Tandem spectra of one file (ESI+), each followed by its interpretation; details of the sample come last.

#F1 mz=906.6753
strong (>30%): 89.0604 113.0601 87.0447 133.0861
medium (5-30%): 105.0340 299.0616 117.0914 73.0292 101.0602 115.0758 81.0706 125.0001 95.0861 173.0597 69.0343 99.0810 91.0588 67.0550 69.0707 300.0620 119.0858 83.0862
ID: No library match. No confident formula. Low-mass fragments fit 89.0604 C4H9O2+, 87.0447 C4H7O2+, 83.0862 C6H11+, 81.0706 C6H9+, 73.0292 C3H5O2+, 69.0707 C5H9+, 67.0550 C5H7+. Often a marker: 89.0604 (polyethylene glycol unit); isomers are possible. Observed at 2061 s.

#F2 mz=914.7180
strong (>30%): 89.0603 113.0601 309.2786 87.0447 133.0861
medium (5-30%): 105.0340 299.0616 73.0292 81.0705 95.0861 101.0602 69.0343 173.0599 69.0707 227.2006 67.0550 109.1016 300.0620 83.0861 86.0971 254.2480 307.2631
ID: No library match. No confident formula. Low-mass fragments fit 89.0603 C4H9O2+, 87.0447 C4H7O2+, 86.0971 C5H12N+, 83.0861 C6H11+, 81.0705 C6H9+, 73.0292 C3H5O2+, 69.0707 C5H9+, 67.0550 C5H7+. Often a marker: 89.0603 (polyethylene glycol unit); isomers are possible. Observed at 2062 s.

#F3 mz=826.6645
strong (>30%): 89.0604 113.0601 [C6H9O2+] 59.0500 [C3H7O+] 87.0447 [C4H7O2+] 299.0616
medium (5-30%): 133.0862 149.0235 105.0340 [C7H5O+] 73.0292 [C3H5O2+] 101.0602 [C5H9O2+] 81.0705 [C6H9+] 254.2480 [C16H32NO+] 69.0707 [C5H9+] 95.0862 [C7H11+] 474.3795 86.0971 [C5H12N+] 808.6511 [C44H90NO11+ (loss of H2O)] 71.0863 [C5H11+] 91.0587 764.6253 [C42H86NO10+ (loss of C2H6O2)] 227.2002 [C14H27O2+] 300.0627
ID: Tentative composition C44H92NO12+. Another ion of the same compound would help confirm this. Observed at 2062 s.

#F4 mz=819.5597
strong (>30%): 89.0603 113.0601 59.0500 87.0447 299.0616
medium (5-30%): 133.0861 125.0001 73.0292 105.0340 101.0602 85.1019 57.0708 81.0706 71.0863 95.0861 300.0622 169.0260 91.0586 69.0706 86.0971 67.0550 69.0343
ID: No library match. No confident formula. Low-mass fragments fit 89.0603 C4H9O2+, 87.0447 C4H7O2+, 86.0971 C5H12N+, 85.1019 C6H13+, 81.0706 C6H9+, 73.0292 C3H5O2+, 71.0863 C5H11+, 69.0706 C5H9+, 67.0550 C5H7+, 59.0500 C3H7O+, 57.0708 C4H9+. Often a marker: 89.0603 (polyethylene glycol unit); isomers are possible. Observed at 2062 s.

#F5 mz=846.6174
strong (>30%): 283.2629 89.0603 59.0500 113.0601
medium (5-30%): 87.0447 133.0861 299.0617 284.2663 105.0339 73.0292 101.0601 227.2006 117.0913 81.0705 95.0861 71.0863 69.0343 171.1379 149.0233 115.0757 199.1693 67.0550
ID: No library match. No confident formula. Low-mass fragments fit 89.0603 C4H9O2+, 87.0447 C4H7O2+, 81.0705 C6H9+, 73.0292 C3H5O2+, 71.0863 C5H11+, 67.0550 C5H7+, 59.0500 C3H7O+. Often a marker: 89.0603 (polyethylene glycol unit); isomers are possible. Observed at 2063 s.

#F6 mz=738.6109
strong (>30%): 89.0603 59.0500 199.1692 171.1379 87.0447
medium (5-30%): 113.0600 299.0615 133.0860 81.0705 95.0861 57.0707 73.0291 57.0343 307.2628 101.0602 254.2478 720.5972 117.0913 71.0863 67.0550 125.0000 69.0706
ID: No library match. No confident formula. Low-mass fragments fit 89.0603 C4H9O2+, 87.0447 C4H7O2+, 81.0705 C6H9+, 73.0291 C3H5O2+, 71.0863 C5H11+, 69.0706 C5H9+, 67.0550 C5H7+, 59.0500 C3H7O+, 57.0707 C4H9+, 57.0343 C3H5O+. Often a marker: 89.0603 (polyethylene glycol unit); isomers are possible. Observed at 2064 s.

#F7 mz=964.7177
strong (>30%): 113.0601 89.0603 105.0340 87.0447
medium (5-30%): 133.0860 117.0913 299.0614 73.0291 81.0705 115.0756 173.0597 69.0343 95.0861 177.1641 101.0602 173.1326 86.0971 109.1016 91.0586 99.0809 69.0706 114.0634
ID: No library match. No confident formula. Low-mass fragments fit 89.0603 C4H9O2+, 87.0447 C4H7O2+, 86.0971 C5H12N+, 81.0705 C6H9+, 73.0291 C3H5O2+, 69.0706 C5H9+. Often a marker: 89.0603 (polyethylene glycol unit); isomers are possible. Observed at 2064 s.

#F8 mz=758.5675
strong (>30%): 283.2629 [C18H35O2+] 89.0603 [C4H9O2+] 171.1380 [C10H19O2+] 199.1693 [C12H23O2+] 59.0500 [C3H7O+] 101.0602 [C5H9O2+]
medium (5-30%): 227.2004 [C14H27O2+] 133.0861 87.0447 [C4H7O2+] 113.0601 [C6H9O2+] 284.2663 299.0614 57.0707 [C4H9+] 71.0863 [C5H11+] 73.0292 [C3H5O2+] 200.1726 172.1414 81.0706 [C6H9+] 85.1018 [C6H13+] 95.0861 [C7H11+] 149.0233 105.0339 [C7H5O+]
ID: [M+NH4]+ of C38H76O13; a weak lead is CCCCCCCCCCCCCCCC(=O)OCCOCCOCCOCCOCCOCCOCCOCCOCCOCCOCCO or something close to it. Observed at 2065 s.
Possible structures for C38H76O13 [M+NH4]+ (probability): 15% CCCCCCCCCCCCCCCC(=O)OCCOCCOCCOCCOCCOCCOCCOCCOCCOCCOCCO | 85% other

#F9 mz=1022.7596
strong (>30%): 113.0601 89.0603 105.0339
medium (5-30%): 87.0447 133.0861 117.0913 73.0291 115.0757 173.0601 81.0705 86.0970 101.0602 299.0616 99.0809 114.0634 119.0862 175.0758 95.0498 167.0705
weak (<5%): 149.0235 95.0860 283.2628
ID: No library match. No confident formula. Low-mass fragments fit 89.0603 C4H9O2+, 87.0447 C4H7O2+, 86.0970 C5H12N+, 81.0705 C6H9+, 73.0291 C3H5O2+. Often a marker: 89.0603 (polyethylene glycol unit); isomers are possible. Observed at 2066 s.

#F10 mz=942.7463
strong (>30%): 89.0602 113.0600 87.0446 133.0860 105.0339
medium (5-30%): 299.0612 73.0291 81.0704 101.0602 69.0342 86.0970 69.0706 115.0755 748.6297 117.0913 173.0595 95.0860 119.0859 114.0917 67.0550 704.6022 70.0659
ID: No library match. No confident formula. Low-mass fragments fit 89.0602 C4H9O2+, 87.0446 C4H7O2+, 86.0970 C5H12N+, 73.0291 C3H5O2+, 70.0659 C4H8N+, 69.0706 C5H9+, 67.0550 C5H7+. Often a marker: 89.0602 (polyethylene glycol unit); isomers are possible. Observed at 2066 s.

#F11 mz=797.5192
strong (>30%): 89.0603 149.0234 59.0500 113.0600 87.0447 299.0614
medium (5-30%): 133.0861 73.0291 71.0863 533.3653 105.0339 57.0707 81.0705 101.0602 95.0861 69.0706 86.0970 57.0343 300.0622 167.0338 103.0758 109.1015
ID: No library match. No confident formula. Low-mass fragments fit 89.0603 C4H9O2+, 87.0447 C4H7O2+, 86.0970 C5H12N+, 81.0705 C6H9+, 73.0291 C3H5O2+, 71.0863 C5H11+, 69.0706 C5H9+, 59.0500 C3H7O+, 57.0707 C4H9+, 57.0343 C3H5O+. Often a marker: 89.0603 (polyethylene glycol unit); isomers are possible. Observed at 2067 s.

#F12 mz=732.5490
strong (>30%): 59.0500 [C3H7O+] 89.0603 [C4H9O2+] 130.1592 299.0614 87.0447 [C4H7O2+] 133.0860
medium (5-30%): 113.0601 [C6H9O2+] 101.0601 [C5H9O2+] 73.0291 [C3H5O2+] 117.0913 [C6H13O2+] 81.0705 [C6H9+] 149.0234 95.0861 [C7H11+] 57.0344 [C3H5O+] 57.0707 [C4H9+] 67.0550 [C5H7+] 125.0001 300.0621 105.0339 [C7H5O+] 115.0756 [C6H11O2+] 307.2626 [C20H35O2+] 71.0863 [C5H11+]
ID: Tentative composition C36H78NO13+. Observed at 2067 s.

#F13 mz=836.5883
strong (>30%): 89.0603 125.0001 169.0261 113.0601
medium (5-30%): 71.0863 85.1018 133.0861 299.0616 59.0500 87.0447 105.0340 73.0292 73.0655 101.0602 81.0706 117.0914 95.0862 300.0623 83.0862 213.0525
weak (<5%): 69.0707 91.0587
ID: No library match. No confident formula. Low-mass fragments fit 89.0603 C4H9O2+, 87.0447 C4H7O2+, 85.1018 C6H13+, 83.0862 C6H11+, 81.0706 C6H9+, 73.0292 C3H5O2+, 71.0863 C5H11+, 59.0500 C3H7O+. Often a marker: 89.0603 (polyethylene glycol unit); isomers are possible. Observed at 2070 s.

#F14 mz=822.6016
strong (>30%): 299.0616 133.0861 115.0757 [C6H11O2+] 117.0913 [C6H13O2+]
medium (5-30%): 300.0621 301.0595 806.6354 175.1330 [C9H19O3+] 307.2628 [C20H35O2+] 149.0234 125.0001 [C2H6O4P+] 157.1224 [C9H17O2+] 285.0091 227.2004 [C14H27O2+] 382.2336 173.0597 281.0504 177.1124 355.0691 762.6083 169.0261 [C4H10O5P+] 359.0284
ID: Tentatively the lipid PA 44:6 (C47H81O8P, [M+NH4]+). Observed at 2070 s.

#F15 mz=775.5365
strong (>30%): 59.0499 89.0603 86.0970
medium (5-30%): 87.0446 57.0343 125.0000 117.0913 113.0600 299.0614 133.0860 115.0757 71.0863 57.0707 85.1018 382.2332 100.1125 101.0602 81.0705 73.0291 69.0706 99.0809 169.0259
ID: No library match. No confident formula. Low-mass fragments fit 100.1125 C6H14N+, 89.0603 C4H9O2+, 87.0446 C4H7O2+, 86.0970 C5H12N+, 85.1018 C6H13+, 81.0705 C6H9+, 73.0291 C3H5O2+, 71.0863 C5H11+, 69.0706 C5H9+, 59.0499 C3H7O+, 57.0707 C4H9+, 57.0343 C3H5O+. Often a marker: 89.0603 (polyethylene glycol unit), 86.0970 (leucine or isoleucine immonium); isomers are possible. Observed at 2070 s.

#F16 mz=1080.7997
strong (>30%): 113.0601 [C6H9O2+] 89.0603 [C4H9O2+] 105.0339 [C7H5O+]
medium (5-30%): 87.0447 [C4H7O2+] 133.0861 117.0914 [C6H13O2+] 115.0757 [C6H11O2+] 173.0596 86.0972 101.0603 [C5H9O2+] 81.0705 [C6H9+] 167.0703 [C9H11O3+] 99.0808 [C6H11O+] 175.0750 [C11H11O2+]
weak (<5%): 97.0653 [C6H9O+] 114.0634 299.0603 95.0497 [C6H7O+] 121.1013 [C9H13+] 95.0859 105.0704 107.0859
ID: Tentative composition C54H114NO19+. The call may need more than this one scan. Observed at 2071 s.
Possible structures for C54H110O19 [M+NH4]+ (probability): 20% CCCCCCCCCCCCCCCCCCOCCOCCOCCOCCOCCOCCOCCOCCOCCOCCOCCOCCOCCOCCOCCOCCOCCOCCO | 80% other

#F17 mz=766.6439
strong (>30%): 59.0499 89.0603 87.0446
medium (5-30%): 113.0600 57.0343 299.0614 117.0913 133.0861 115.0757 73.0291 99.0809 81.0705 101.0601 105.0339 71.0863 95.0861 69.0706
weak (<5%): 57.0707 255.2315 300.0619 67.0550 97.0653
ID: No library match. No confident formula. Low-mass fragments fit 89.0603 C4H9O2+, 87.0446 C4H7O2+, 81.0705 C6H9+, 73.0291 C3H5O2+, 71.0863 C5H11+, 69.0706 C5H9+, 59.0499 C3H7O+, 57.0343 C3H5O+. Often a marker: 89.0603 (polyethylene glycol unit); isomers are possible. Observed at 2072 s.

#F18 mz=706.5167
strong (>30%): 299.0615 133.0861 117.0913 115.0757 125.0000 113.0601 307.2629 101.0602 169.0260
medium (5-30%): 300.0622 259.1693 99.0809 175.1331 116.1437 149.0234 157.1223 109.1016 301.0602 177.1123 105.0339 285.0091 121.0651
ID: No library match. No confident formula. Low-mass fragments fit 116.1437 C7H18N+. Observed at 2073 s.

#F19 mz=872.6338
strong (>30%): 309.2786 [C20H37O2+] 89.0603 [C4H9O2+] 113.0601 [C6H9O2+] 87.0447 [C4H7O2+] 101.0602 [C5H9O2+]
medium (5-30%): 133.0861 299.0615 310.2821 105.0339 [C7H5O+] 81.0705 [C6H9+] 69.0706 [C5H9+] 73.0291 [C3H5O2+] 95.0861 [C7H11+] 117.0913 [C6H13O2+] 149.0234 283.2630 [C18H35O2+] 83.0862 [C6H11+] 109.1016 [C8H13+] 115.0757 [C6H11O2+] 300.0620 67.0550 [C5H7+] 69.0343 [C4H5O+]
ID: Tentative composition C44H90NO15+. Observed at 2074 s.
Possible structures for C44H86O15 [M+NH4]+ (probability): 19% CCCCCCCCC=CCCCCCCCC(=O)OCCOCCOCCOCCOCCOCCOCCOCCOCCOCCOCCOCCOCCO (in silico) | 81% other

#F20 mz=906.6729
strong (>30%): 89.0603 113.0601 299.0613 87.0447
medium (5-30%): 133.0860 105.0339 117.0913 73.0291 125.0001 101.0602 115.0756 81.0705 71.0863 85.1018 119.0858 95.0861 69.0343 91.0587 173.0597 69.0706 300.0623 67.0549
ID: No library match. No confident formula. Low-mass fragments fit 89.0603 C4H9O2+, 87.0447 C4H7O2+, 85.1018 C6H13+, 81.0705 C6H9+, 73.0291 C3H5O2+, 71.0863 C5H11+, 69.0706 C5H9+, 67.0549 C5H7+. Often a marker: 89.0603 (polyethylene glycol unit); isomers are possible. Observed at 2075 s.

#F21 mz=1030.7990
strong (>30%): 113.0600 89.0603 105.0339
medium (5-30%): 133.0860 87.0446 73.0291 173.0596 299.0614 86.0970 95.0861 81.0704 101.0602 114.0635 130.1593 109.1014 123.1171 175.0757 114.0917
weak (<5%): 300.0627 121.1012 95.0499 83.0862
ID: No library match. No confident formula. Low-mass fragments fit 130.1593 C8H20N+, 89.0603 C4H9O2+, 87.0446 C4H7O2+, 86.0970 C5H12N+, 73.0291 C3H5O2+. Often a marker: 89.0603 (polyethylene glycol unit); isomers are possible. Observed at 2077 s.

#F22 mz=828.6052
strong (>30%): 309.2784 [C20H37O2+] 89.0603 [C4H9O2+] 59.0499 [C3H7O+]
medium (5-30%): 87.0446 [C4H7O2+] 310.2817 113.0600 [C6H9O2+] 133.0860 283.2627 [C18H35O2+] 299.0613 81.0705 [C6H9+] 69.0706 [C5H9+] 95.0861 [C7H11+] 149.0232 73.0291 [C3H5O2+] 83.0861 [C6H11+] 117.0912 [C6H13O2+] 101.0602 [C5H9O2+] 105.0339 [C7H5O+] 109.1015 [C8H13+] 115.0756 [C6H11O2+] 71.0862 [C5H11+]
weak (<5%): 67.0550 [C5H7+]
ID: Likely formula C42H82O14 ([M+NH4]+, ion C42H86NO14+). Observed at 2077 s.
Possible structures for C42H82O14 [M+NH4]+ (probability): 30% CCCCCCCCC=CCCCCCCCC(=O)OCCOCCOCCOCCOCCOCCOCCOCCOCCOCCOCCOCCO | 10% CCCCCCCCC=CCCCCCCCC(=O)C(O)COCCOCCOCCOCCOCCOCCOCCOCCOCCOCCOCCO | 60% other

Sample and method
Organism or sample type: Theonella swinhoei
MS platform: Q Exactive
Strain: yellow chemotype
Project: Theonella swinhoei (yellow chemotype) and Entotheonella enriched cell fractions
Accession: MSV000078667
